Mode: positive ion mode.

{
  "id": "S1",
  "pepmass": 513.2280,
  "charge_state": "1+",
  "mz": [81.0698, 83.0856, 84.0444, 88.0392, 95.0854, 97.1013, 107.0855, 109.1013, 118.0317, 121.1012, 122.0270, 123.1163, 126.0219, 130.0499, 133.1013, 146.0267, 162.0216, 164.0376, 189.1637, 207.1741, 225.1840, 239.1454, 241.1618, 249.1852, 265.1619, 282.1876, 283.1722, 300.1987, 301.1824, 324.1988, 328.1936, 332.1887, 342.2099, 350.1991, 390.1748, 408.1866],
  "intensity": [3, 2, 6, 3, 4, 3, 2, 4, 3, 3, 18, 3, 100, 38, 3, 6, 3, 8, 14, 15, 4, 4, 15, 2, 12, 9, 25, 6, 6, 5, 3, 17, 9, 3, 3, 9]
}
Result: By mass alone: 130.0499 C5H8NO3+, 84.0444 C4H6NO+. No confident formula. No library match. RT = 238 s

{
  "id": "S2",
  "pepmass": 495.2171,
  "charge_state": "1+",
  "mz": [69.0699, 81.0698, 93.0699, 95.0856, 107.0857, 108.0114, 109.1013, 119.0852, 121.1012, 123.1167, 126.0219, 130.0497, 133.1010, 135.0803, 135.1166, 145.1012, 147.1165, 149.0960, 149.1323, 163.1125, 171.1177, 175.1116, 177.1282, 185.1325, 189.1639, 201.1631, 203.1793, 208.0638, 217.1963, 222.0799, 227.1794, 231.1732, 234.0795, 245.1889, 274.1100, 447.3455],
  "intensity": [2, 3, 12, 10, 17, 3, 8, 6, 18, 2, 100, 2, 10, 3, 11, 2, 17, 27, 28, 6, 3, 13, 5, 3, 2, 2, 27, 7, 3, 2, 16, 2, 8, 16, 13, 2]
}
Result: By mass alone: 149.1323 C11H17+, 149.0960 C10H13O+, 121.1012 C9H13+. No confident formula. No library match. RT = 238 s

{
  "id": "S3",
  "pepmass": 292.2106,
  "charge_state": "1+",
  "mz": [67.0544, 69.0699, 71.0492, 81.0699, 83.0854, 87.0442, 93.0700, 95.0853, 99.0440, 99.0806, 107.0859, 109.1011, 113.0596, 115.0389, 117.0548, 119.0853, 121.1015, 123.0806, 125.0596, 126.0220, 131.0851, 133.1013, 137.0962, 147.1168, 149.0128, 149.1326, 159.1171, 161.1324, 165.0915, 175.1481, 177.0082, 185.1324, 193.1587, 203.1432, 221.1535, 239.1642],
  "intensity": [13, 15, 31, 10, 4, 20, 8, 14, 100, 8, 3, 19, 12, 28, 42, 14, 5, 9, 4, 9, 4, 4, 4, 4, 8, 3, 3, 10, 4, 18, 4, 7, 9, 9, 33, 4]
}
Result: Tentatively the lipid FA 14:1;O3 (C14H26O5, [M+NH4]+). Confidence 0.70. RT = 239 s

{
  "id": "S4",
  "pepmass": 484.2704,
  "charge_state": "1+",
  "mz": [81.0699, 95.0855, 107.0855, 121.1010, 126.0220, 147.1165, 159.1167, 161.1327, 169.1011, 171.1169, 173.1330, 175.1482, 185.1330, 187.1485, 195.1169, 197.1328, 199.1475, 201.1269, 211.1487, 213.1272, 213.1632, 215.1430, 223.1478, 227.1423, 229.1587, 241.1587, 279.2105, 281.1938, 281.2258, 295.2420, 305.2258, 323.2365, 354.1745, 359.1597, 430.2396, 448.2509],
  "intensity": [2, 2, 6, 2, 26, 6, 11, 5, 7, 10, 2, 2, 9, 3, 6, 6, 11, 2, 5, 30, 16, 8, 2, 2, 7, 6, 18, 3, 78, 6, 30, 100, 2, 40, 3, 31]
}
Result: Neutral losses: 2 H2O to 448.2509. Likely CC(CC(=O)NCCS(=O)(=O)O)C1CCC2C3C(O)CC4CC(O)CCC4(C)C3CC(O)C12C or a close isomer (C25H43NO7S, [M+H-H2O]+). Confidence 0.78. RT = 250 s

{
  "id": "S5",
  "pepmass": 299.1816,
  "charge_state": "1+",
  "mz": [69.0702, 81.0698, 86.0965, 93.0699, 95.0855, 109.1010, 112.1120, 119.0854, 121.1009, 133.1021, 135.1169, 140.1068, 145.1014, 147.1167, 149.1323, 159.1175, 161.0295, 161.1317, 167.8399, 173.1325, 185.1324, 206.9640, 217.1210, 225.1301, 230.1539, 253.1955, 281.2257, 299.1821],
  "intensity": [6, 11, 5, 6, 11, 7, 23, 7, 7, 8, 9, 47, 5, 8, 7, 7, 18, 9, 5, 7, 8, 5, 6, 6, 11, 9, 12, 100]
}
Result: By mass alone: 161.1317 C12H17+, 95.0855 C7H11+, 81.0698 C6H9+. No confident formula. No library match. RT = 251 s

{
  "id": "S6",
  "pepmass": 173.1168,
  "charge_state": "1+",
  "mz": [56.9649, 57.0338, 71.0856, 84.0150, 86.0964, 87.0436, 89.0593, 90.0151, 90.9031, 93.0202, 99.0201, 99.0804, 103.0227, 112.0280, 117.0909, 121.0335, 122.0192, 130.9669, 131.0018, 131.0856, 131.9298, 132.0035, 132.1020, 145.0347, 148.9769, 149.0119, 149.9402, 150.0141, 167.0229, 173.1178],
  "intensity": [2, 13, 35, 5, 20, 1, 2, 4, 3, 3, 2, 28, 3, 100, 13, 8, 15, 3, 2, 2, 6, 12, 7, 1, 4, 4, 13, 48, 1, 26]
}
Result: By mass alone: 99.0804 C6H11O+, 71.0856 C5H11+, 57.0338 C3H5O+. No confident formula. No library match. RT = 252 s

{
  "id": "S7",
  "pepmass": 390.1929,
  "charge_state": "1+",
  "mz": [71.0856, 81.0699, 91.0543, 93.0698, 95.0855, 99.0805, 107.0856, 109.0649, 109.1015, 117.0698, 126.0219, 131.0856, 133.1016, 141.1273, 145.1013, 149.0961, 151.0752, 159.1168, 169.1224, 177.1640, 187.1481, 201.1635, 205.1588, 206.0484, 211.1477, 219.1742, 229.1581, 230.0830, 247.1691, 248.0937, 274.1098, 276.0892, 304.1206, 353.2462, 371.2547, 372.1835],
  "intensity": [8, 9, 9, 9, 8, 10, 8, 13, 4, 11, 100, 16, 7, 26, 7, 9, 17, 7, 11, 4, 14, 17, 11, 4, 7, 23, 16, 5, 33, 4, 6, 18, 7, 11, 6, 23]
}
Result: Neutral losses: H2O to 372.1835. Ion formula probably C18H32NO6S+. Confidence 0.64. RT = 253 s

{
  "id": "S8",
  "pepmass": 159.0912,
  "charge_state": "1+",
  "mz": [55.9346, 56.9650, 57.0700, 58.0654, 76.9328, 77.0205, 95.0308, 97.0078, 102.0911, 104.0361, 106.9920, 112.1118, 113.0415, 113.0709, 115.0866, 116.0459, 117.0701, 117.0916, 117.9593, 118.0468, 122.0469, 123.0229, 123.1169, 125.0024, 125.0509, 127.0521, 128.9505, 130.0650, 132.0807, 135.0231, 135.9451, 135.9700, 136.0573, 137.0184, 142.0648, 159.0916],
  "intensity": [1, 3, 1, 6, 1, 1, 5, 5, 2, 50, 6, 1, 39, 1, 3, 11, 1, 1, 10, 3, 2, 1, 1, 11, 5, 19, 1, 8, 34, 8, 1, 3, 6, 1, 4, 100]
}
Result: Neutral losses: HCN to 132.0807. Ion formula probably C10H11N2+. RT = 262 s

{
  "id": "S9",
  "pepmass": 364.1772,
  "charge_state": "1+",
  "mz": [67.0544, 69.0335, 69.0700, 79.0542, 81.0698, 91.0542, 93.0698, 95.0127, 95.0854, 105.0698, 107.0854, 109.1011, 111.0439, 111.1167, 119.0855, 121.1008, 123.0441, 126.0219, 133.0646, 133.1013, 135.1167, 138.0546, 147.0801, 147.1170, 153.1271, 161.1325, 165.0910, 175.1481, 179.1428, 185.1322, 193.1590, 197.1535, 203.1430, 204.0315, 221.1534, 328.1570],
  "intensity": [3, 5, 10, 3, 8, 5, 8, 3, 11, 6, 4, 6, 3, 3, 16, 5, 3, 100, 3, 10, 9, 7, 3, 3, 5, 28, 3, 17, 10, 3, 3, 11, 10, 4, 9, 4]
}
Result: Ion formula probably C16H30NO6S+. Confidence 0.54. RT = 263 s

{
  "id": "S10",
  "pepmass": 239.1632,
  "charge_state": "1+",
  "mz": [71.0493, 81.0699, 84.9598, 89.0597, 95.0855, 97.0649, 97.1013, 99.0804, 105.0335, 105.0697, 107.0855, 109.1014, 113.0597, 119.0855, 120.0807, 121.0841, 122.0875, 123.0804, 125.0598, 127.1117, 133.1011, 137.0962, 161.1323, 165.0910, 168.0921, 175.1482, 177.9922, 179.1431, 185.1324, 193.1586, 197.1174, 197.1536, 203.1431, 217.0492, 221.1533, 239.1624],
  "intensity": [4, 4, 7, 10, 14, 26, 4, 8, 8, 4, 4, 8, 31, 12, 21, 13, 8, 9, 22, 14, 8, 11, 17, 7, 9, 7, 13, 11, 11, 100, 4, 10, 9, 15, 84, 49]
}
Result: Neutral losses: H2O to 221.1533, CH2O2 to 193.1586, 3 H2O to 185.1324, C2H4O2 to 179.1431. By mass alone: 125.0598 C7H9O2+, 113.0597 C6H9O2+, 97.0649 C6H9O+. Candidate ion formulas, none certain: C14H23O3+ 0.97. Top candidate: [M+H]+ of C14H22O3. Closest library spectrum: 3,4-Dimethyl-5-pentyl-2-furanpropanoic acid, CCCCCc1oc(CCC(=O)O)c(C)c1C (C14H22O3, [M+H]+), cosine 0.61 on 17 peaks; too weak to name it. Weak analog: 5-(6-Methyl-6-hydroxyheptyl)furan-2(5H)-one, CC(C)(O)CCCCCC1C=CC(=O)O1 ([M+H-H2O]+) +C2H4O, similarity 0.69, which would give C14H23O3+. RT = 264 s

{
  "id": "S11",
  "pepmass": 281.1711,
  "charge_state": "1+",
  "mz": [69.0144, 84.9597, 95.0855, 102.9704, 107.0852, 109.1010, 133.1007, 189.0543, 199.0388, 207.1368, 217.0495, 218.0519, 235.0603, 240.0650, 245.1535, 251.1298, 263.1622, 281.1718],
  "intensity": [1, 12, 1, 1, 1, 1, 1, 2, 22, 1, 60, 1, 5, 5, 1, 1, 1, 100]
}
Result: Ion formula probably C14H26NaO4+. Another ion of the same compound would help confirm this. RT = 268 s

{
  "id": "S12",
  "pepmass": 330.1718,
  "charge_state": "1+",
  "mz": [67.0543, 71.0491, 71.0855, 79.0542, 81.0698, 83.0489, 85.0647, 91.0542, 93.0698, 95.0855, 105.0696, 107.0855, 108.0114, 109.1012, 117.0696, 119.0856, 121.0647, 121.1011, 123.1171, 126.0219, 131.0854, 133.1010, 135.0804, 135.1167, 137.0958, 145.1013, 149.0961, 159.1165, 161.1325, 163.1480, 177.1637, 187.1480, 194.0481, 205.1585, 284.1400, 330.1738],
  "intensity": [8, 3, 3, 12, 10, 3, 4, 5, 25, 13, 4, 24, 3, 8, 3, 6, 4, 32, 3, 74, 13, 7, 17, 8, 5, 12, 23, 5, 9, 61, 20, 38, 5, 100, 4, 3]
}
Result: Tentatively the lipid FA 14:3 amide of taurine (C16H27NO4S, [M+H]+). Confidence 0.71. RT = 291 s

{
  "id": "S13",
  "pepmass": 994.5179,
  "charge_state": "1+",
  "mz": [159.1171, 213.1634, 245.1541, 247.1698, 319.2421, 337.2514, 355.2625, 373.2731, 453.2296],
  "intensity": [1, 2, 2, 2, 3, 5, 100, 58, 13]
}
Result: Ion formula probably C48H84NO16S2+. Another ion of the same compound would help confirm this. Confidence 0.89. RT = 292 s

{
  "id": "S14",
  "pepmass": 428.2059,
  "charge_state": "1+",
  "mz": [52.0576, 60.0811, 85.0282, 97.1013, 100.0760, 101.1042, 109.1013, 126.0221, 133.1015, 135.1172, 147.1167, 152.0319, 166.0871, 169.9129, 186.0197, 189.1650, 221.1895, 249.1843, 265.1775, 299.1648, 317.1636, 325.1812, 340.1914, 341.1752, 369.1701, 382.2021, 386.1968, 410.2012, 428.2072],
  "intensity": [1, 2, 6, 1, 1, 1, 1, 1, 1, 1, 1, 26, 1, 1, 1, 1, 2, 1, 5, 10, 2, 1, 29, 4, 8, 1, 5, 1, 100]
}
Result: Neutral losses: C2H2O to 386.1968, C5H7NO3 to 299.1648. Likely formula C19H35NO6S ([M+Na]+, ion C19H35NNaO6S+). Another ion of the same compound would help confirm this. Confidence 0.90. RT = 293 s

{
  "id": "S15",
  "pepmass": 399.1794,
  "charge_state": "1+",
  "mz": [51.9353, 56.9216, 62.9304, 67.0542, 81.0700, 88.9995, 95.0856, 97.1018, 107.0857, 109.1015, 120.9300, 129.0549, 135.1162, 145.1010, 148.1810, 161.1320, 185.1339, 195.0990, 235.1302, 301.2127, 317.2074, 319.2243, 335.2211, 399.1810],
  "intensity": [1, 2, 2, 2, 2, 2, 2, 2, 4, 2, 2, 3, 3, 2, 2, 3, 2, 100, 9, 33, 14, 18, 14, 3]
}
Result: Neutral losses: SO3 to 319.2243. Likely formula C18H32O6S ([M+Na]+, ion C18H32NaO6S+). This scan alone may not settle the call. Confidence 0.87. RT = 301 s

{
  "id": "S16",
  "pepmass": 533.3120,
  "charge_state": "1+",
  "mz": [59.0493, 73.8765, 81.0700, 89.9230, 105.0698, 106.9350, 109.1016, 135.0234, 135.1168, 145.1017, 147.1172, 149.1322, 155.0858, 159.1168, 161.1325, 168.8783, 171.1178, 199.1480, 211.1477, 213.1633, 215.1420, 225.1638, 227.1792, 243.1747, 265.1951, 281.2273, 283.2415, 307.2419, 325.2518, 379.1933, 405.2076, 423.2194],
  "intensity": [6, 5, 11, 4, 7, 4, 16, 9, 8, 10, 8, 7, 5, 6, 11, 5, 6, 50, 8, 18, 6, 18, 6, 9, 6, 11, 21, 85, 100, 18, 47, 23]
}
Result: By mass alone: 161.1325 C12H17+, 109.1016 C8H13+, 81.0700 C6H9+. No confident formula. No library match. RT = 304 s

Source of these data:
Sample origin: Panthera pardus
Mass spectrometer: Q Exactive
Study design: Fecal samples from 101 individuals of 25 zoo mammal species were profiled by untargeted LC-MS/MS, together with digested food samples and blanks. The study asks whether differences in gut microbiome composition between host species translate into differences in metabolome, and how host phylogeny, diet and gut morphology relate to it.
Method: LC-MS/MS, Q Exactive, DDA
Extract: 50% methanol
Material: feces
Project: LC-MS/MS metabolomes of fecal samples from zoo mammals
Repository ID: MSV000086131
